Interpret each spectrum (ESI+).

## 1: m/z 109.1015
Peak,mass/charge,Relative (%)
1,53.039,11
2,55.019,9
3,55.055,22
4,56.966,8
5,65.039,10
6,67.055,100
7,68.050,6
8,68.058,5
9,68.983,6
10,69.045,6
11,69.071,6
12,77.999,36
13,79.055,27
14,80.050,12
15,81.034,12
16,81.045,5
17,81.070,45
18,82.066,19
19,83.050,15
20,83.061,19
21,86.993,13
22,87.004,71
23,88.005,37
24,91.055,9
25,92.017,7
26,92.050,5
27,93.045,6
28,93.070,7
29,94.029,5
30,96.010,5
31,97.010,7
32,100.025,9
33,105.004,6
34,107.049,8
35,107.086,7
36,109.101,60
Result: Ion formula probably C8H13+. This scan alone may not settle the call. Observed at 1.7 min.

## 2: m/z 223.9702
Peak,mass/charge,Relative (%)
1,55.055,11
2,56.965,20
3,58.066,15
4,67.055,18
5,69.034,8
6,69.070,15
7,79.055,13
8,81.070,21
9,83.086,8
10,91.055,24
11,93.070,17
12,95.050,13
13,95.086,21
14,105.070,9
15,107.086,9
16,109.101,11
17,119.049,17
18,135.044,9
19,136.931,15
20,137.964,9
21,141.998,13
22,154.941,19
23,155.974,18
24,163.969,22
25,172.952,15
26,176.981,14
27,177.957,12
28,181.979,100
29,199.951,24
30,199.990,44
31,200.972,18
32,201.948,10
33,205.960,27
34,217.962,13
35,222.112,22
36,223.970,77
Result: Mass differences fit H2O to 205.960. Formula: undetermined. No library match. Observed at 1.7 min.

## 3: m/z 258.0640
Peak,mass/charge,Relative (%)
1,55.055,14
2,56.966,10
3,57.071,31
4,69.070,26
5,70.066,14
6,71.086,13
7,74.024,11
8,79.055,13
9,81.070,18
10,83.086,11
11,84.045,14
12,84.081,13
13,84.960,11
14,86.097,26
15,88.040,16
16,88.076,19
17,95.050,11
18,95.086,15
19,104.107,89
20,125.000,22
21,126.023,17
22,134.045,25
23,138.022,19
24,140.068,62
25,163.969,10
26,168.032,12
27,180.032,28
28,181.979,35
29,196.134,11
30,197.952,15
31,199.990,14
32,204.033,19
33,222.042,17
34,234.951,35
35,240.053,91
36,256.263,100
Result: Mass differences fit H2O to 240.053, 3 H2O to 204.033, C5H8O4 to 126.023. Fragments with one fitting formula: 104.107 C5H14NO+, 95.086 C7H11+, 95.050 C6H7O+, 88.076 C4H10NO+, 88.040 C3H6NO2+, 86.097 C5H12N+, 84.081 C5H10N+, 84.045 C4H6NO+, 83.086 C6H11+, 81.070 C6H9+, 79.055 C6H7+, 74.024 C2H4NO2+, 71.086 C5H11+, 70.066 C4H8N+, 69.070 C5H9+, 57.071 C4H9+, 55.055 C4H7+. Often a marker: 104.107 (choline), 86.097 (leucine or isoleucine immonium); isomers are possible. Formula: undetermined. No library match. Observed at 1.7 min.

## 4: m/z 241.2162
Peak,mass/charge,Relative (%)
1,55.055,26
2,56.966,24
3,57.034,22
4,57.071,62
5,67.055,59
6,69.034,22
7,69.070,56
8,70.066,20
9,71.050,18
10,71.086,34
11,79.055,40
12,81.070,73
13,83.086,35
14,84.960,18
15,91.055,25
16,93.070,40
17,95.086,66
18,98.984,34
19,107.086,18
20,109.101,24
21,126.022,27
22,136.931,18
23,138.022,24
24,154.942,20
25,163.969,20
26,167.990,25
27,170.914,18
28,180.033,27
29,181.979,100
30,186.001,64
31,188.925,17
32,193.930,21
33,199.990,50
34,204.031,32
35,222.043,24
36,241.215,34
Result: Fragments with one fitting formula: 109.101 C8H13+, 95.086 C7H11+, 83.086 C6H11+, 81.070 C6H9+, 71.086 C5H11+, 71.050 C4H7O+, 69.070 C5H9+, 69.034 C4H5O+, 67.055 C5H7+, 57.071 C4H9+, 57.034 C3H5O+, 55.055 C4H7+. Formula: undetermined. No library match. Observed at 1.7 min.

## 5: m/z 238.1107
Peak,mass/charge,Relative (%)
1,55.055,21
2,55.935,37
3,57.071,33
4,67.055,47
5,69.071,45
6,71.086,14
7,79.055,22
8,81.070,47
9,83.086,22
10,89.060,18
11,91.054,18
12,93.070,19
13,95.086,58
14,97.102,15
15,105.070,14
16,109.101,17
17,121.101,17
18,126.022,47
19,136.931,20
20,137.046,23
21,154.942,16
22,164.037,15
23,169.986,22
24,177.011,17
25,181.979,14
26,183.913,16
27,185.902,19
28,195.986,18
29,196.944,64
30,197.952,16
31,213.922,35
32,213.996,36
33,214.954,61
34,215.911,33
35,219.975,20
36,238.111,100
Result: Fragments with one fitting formula: 121.101 C9H13+, 109.101 C8H13+, 105.070 C8H9+, 97.102 C7H13+, 95.086 C7H11+, 93.070 C7H9+, 91.054 C7H7+, 89.060 C4H9O2+, 83.086 C6H11+, 81.070 C6H9+, 79.055 C6H7+, 71.086 C5H11+, 69.071 C5H9+, 67.055 C5H7+, 57.071 C4H9+, 55.055 C4H7+. Often a marker: 91.054 (benzyl or tropylium), 89.060 (polyethylene glycol unit); isomers are possible. Formula: undetermined. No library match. Observed at 1.7 min.

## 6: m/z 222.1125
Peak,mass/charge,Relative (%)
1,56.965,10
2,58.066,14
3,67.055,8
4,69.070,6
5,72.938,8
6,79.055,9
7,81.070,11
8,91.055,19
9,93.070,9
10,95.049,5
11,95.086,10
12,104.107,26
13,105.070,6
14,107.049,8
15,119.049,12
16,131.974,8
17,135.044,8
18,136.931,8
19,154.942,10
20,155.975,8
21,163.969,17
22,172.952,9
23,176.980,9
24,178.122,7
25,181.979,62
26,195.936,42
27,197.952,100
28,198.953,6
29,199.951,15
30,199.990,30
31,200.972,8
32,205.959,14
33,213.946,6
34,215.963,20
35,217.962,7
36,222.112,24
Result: Ion formula C12H16NO3+; adduct and structure open. This scan alone may not settle the call. Some main peaks are unassigned, so the spectrum may be mixed. Observed at 1.7 min.

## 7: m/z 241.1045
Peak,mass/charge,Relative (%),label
1,55.055,52,C4H7+
2,56.965,24,
3,57.034,27,C3H5O+
4,57.071,80,C4H9+
5,67.055,76,C5H7+
6,69.070,70,C5H9+
7,71.050,27,C4H7O+
8,71.086,45,C5H11+
9,79.055,37,C6H7+
10,81.034,24,C5H5O+
11,81.070,94,C6H9+
12,83.086,45,C6H11+
13,91.055,25,C7H7+
14,93.070,51,C7H9+
15,95.086,91,C7H11+
16,97.065,28,C6H9O+
17,97.101,26,C7H13+
18,98.984,29,
19,109.101,45,C8H13+
20,121.101,27,C9H13+
21,126.022,29,
22,137.046,29,C4H9O5+
23,138.022,31,
24,154.941,24,
25,163.969,25,
26,167.990,28,
27,170.914,25,
28,180.032,32,
29,181.979,100,
30,186.000,44,
31,193.931,30,
32,199.990,43,
33,204.032,24,
34,222.043,30,
35,239.089,26,
36,241.104,74,C10H18NaO5+ (precursor)
Result: Ion formula probably C10H18NaO5+. This scan alone may not settle the call. Estimated probability 0.69. Observed at 1.7 min.

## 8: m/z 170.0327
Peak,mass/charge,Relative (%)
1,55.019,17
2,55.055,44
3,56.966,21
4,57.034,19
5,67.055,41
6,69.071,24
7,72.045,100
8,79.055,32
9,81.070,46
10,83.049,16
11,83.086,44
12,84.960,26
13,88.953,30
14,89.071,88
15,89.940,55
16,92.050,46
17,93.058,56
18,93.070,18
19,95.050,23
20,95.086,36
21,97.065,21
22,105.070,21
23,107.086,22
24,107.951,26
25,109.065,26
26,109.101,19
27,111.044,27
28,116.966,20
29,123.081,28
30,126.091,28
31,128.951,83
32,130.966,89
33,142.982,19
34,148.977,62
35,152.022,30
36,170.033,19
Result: Ion formula probably C4H9KN3O2+. This ion alone may not settle the call. Some main peaks are unassigned, so the spectrum may be mixed. Observed at 1.7 min.

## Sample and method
Source: Mus musculus
Mass spectrometer: Q Exactive
Study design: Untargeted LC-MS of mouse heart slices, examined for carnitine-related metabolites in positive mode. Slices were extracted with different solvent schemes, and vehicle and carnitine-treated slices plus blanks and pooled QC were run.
Run details: method: C8 column, positive mode, Q Exactive; treatment: carnitine; material: heart slices; extract: methanol-water (1:1); latitude and longitude as deposited: 35.19 N, 97.44 W
Dataset: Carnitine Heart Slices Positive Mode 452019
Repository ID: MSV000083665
